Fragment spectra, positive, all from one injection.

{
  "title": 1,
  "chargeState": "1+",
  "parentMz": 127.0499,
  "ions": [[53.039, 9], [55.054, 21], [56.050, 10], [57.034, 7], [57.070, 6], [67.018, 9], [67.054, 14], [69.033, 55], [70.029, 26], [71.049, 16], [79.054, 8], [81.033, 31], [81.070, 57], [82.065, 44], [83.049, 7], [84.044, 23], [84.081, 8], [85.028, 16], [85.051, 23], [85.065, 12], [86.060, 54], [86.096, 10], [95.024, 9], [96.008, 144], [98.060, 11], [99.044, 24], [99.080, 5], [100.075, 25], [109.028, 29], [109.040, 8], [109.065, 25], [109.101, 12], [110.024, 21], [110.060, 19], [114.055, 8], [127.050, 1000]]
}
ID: Likely formula C5H6N2O2 ([M+H]+, ion C5H7N2O2+). Observed at 0.4 min.

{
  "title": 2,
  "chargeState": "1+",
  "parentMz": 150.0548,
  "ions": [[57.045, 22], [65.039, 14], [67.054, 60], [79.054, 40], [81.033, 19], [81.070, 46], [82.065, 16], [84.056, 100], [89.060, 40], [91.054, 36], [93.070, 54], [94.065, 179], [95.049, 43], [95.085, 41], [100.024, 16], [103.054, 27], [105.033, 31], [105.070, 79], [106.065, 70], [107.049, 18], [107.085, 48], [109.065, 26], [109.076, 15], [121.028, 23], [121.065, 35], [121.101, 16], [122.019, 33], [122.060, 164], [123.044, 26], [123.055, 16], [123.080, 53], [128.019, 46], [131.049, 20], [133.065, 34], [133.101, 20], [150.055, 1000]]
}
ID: Tentative composition C8H8NO2+. Observed at 0.4 min.

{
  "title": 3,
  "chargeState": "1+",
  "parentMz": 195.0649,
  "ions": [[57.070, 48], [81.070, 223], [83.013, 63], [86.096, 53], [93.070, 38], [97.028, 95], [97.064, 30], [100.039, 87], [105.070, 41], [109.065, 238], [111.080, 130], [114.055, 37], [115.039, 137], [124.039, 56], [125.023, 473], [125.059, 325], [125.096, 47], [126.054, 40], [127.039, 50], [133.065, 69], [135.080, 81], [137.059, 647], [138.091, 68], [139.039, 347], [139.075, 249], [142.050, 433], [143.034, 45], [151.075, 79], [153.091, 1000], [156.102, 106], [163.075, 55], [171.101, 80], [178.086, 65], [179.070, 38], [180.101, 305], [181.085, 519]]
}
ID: Likely formula C10H10O4 ([M+H]+, ion C10H11O4+). Observed at 0.4 min.
Assigned peaks: 81.070 = C6H9+; 83.013 = C4H3O2+; 97.028 = C5H5O2+; 105.070 = C8H9+; 109.065 = C7H9O+; 111.080 = C7H11O+; 115.039 = C5H7O3+; 125.023 = C6H5O3+; 125.059 = C7H9O2+; 127.039 = C6H7O3+; 133.065 = C9H9O+; 137.059 = C8H9O2+; 139.039 = C7H7O3+; 139.075 = C8H11O2+; 143.034 = C6H7O4+; 151.075 = C9H11O2+

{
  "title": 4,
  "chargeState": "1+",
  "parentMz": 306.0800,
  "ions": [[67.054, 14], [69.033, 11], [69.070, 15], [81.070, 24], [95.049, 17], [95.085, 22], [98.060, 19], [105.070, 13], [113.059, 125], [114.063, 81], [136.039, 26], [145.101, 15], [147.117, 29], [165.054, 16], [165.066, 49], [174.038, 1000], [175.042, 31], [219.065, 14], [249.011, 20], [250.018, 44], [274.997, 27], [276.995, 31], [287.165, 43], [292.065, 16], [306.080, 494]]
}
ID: Likely Guanosine, Nc1nc2c(ncn2C2OC(CO)C(O)C2O)c(=O)[nH]1 or a close isomer (C10H13N5O5, [M+Na]+). Observed at 0.4 min.
Assigned peaks: 113.059 = C6H9O2+; 165.066 = C8H9N2O2+; 174.038 = C5H5N5NaO+; 250.018 = C6H5N5NaO5+; 306.080 = C10H13N5NaO5+ (precursor)
Chance of each structure for C10H13N5O5 [M+Na]+: 0.38 Guanosine, Nc1nc2c(ncn2C2OC(CO)C(O)C2O)c(=O)[nH]1; 0.62 none of these

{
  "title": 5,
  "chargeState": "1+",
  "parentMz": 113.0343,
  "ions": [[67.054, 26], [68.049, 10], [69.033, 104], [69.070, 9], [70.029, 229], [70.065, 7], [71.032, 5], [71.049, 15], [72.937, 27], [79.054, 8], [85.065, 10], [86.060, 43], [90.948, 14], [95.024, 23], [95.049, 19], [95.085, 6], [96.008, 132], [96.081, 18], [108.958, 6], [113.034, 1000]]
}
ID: Likely formula C4H4N2O2 ([M+H]+, ion C4H5N2O2+). A better scan would help confirm this. Observed at 0.4 min.
Assigned peaks: 70.029 = C3H4NO+; 95.024 = C4H3N2O+; 96.008 = C4H2NO2+; 113.034 = C4H5N2O2+ (precursor)
Chance of each structure for C4H4N2O2 [M+H]+: 0.24 Uracil, O=c1cc[nH]c(=O)[nH]1; 0.05 4-iminooxazin-3-one, N=c1cco[nH]c1=O; 0.71 none of these

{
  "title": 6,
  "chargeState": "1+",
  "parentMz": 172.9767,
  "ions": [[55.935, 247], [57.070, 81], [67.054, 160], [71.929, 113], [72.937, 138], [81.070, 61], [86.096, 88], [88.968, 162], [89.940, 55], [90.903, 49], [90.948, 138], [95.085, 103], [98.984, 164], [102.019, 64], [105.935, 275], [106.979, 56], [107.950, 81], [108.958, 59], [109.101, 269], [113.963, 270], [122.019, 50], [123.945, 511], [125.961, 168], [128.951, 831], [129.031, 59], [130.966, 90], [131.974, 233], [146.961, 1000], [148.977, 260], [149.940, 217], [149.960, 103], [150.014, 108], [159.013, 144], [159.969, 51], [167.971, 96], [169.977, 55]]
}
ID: Reads as inorganic or metal-containing ion. Observed at 0.3 min.

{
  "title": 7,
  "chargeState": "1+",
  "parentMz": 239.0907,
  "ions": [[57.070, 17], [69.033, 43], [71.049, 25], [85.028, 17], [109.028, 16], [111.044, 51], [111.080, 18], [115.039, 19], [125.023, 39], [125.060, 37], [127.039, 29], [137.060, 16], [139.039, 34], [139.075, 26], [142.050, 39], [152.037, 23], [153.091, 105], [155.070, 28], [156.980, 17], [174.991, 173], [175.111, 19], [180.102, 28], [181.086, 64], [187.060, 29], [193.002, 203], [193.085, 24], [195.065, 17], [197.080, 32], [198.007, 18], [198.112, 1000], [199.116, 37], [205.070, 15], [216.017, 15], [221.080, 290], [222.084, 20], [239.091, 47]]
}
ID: Likely formula C12H14O5 ([M+H]+, ion C12H15O5+). Some main peaks are unassigned, so the spectrum may be mixed. Observed at 0.4 min.

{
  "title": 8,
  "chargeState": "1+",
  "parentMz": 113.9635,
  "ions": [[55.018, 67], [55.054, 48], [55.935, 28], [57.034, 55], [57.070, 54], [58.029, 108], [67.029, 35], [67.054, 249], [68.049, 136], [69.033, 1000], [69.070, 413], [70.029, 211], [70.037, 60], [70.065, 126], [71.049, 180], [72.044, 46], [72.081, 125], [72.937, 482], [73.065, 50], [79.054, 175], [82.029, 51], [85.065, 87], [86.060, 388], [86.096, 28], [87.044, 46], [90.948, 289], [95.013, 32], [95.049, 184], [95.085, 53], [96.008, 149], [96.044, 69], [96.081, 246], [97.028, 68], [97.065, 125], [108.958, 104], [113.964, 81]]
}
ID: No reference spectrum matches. No formula scored well. Observed at 0.4 min.

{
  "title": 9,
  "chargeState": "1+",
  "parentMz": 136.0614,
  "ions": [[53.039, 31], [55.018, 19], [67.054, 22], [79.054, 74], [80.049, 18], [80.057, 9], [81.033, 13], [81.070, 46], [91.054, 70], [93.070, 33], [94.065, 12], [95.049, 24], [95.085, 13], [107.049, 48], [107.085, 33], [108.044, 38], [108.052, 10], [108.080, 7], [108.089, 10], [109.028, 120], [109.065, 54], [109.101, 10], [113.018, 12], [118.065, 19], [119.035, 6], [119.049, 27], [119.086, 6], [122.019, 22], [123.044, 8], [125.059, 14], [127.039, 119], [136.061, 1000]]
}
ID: Tentative composition C5H6N5+. Observed at 0.4 min.

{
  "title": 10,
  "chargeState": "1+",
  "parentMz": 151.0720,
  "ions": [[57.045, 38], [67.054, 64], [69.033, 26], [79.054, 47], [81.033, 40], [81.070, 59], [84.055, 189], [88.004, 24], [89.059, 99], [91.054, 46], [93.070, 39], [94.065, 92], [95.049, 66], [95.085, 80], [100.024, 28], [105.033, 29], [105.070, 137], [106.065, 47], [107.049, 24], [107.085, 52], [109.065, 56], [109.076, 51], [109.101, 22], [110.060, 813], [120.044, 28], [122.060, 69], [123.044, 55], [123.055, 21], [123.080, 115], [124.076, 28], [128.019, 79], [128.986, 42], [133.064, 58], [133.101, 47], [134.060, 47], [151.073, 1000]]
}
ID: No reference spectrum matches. No formula scored well. By mass alone: 122.060 C7H8NO+, 110.060 C6H8NO+, 109.076 C6H9N2+, 109.065 C7H9O+, 106.065 C7H8N+, 95.085 C7H11+, 95.049 C6H7O+, 94.065 C6H8N+, 89.059 C4H9O2+, 84.055 C3H6N3+, 81.070 C6H9+, 79.054 C6H7+, 67.054 C5H7+. Observed at 0.4 min.

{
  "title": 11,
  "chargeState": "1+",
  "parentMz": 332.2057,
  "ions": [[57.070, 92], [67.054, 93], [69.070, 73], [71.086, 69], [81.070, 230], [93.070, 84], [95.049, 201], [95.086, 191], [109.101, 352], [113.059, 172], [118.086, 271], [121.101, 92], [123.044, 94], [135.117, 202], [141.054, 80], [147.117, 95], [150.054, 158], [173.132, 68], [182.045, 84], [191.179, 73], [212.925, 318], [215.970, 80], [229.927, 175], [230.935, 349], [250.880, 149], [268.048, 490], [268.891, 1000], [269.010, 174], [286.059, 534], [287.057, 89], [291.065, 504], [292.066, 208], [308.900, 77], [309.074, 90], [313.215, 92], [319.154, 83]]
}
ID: Tentative composition C16H30NO6+. A better scan would help confirm this. Some main peaks are unassigned, so the spectrum may be mixed. Observed at 0.3 min.

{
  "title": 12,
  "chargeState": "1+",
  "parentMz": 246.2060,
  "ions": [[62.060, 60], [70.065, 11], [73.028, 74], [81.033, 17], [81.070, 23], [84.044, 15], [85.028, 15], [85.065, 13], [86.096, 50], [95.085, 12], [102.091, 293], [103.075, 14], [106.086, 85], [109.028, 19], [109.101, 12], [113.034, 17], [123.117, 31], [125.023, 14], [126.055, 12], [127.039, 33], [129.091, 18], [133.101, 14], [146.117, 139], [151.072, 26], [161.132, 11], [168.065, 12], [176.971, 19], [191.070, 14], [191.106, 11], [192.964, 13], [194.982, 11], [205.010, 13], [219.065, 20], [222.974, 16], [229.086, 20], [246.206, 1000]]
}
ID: Tentative composition C13H28NO3+. Observed at 0.4 min.
Assigned peaks: 62.060 = C2H8NO+; 73.028 = C3H5O2+; 81.033 = C5H5O+; 81.070 = C6H9+; 84.044 = C4H6NO+; 85.028 = C4H5O2+; 85.065 = C5H9O+; 86.096 = C5H12N+; 95.085 = C7H11+; 102.091 = C5H12NO+; 103.075 = C5H11O2+; 106.086 = C4H12NO2+; 123.117 = C9H15+; 129.091 = C7H13O2+; 133.101 = C10H13+; 146.117 = C7H16NO2+; 246.206 = C13H28NO3+ (precursor)
Chance of each structure for C13H27NO3 [M+H]+: 0.07 CC1(C)CC(O)CC(C)(C)N1CCOCCO (in silico); 0.04 CC(C)(O)CON1C(C)(C)CC(O)CC1(C)C; 0.89 none of these

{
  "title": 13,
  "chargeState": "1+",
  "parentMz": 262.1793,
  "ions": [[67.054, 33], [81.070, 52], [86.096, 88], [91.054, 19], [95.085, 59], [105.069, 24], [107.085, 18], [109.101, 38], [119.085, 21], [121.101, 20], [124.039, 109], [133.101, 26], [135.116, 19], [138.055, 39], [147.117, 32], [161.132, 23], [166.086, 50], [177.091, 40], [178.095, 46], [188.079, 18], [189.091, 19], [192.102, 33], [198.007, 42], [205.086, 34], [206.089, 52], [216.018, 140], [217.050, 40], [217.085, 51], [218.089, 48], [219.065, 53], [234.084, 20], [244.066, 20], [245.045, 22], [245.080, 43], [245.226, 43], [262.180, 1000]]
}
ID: The ion is C16H24NO2+. A better scan would help confirm this. Observed at 0.4 min.
Assigned peaks: 67.054 = C5H7+; 81.070 = C6H9+; 86.096 = C5H12N+; 91.054 = C7H7+; 95.085 = C7H11+; 105.069 = C8H9+; 107.085 = C8H11+; 109.101 = C8H13+; 119.085 = C9H11+; 121.101 = C9H13+; 124.039 = C6H6NO2+; 133.101 = C10H13+; 135.116 = C10H15+; 138.055 = C7H8NO2+; 147.117 = C11H15+; 161.132 = C12H17+; 166.086 = C9H12NO2+; 177.091 = C11H13O2+; 189.091 = C12H13O2+; 192.102 = C11H14NO2+; 262.180 = C16H24NO2+ (precursor)

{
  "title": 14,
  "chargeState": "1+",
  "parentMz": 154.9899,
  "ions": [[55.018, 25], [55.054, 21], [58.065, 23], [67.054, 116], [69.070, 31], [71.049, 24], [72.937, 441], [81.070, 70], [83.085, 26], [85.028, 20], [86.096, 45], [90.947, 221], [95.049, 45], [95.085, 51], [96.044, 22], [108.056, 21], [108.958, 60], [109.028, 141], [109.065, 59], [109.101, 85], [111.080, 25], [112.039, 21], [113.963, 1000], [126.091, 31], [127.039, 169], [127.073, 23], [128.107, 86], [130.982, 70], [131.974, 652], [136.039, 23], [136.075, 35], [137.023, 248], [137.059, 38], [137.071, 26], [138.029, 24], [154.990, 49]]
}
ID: Probably not a sample metabolite as such: iron adduct ion, FeC4H7N2O+. Observed at 0.4 min.

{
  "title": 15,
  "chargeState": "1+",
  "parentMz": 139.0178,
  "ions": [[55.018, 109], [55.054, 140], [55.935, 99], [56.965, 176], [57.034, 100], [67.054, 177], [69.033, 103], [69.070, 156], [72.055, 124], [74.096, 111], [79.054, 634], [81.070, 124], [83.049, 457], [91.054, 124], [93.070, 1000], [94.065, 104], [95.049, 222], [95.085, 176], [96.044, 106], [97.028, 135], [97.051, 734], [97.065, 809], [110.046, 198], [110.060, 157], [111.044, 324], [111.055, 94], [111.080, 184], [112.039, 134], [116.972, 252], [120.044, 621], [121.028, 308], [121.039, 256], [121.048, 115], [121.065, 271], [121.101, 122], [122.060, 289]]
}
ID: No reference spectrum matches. No formula scored well. By mass alone: 55.054 C4H7+. Observed at 0.4 min.

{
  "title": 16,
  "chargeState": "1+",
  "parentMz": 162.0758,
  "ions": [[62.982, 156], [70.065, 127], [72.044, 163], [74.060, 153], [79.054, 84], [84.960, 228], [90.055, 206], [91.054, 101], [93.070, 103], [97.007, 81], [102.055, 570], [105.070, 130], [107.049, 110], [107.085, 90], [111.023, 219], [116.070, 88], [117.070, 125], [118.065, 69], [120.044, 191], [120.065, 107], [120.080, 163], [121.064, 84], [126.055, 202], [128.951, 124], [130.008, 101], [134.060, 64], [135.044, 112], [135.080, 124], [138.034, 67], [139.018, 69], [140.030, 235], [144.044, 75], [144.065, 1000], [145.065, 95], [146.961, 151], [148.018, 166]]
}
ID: Likely formula C6H11NO4 ([M+H]+, ion C6H12NO4+). Observed at 0.4 min.

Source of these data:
Species: Alternaria
Acquired on: Q Exactive
Study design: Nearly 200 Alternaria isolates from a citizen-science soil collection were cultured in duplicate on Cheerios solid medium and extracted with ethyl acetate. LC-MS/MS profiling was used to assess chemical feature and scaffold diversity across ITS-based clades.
Extract: ethyl acetate
Method: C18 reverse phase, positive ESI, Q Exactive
Material: fungal culture extract
Time: 3 weeks
Project: Chemical and Genetic Fungal Diversity
